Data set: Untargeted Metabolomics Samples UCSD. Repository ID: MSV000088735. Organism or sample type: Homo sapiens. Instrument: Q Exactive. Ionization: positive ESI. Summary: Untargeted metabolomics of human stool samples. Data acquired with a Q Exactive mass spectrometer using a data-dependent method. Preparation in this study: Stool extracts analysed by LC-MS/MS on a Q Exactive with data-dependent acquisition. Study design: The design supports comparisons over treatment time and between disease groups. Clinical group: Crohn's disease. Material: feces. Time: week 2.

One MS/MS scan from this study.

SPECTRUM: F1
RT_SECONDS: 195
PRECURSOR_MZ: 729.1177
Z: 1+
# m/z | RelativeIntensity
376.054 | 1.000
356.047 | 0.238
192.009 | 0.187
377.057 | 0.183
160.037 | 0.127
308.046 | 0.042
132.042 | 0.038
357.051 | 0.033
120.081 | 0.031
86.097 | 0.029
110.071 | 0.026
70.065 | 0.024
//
[2M+Na]+ of C15H13F2N3O3S; probably 4'-O-Demethyl pantoprazole sulfide, COc1c(CSc2nc3ccc(OC(F)F)cc3[nH]2)[nH]ccc1=O or a near isomer. This ion alone may not settle the call. (p = 0.79)
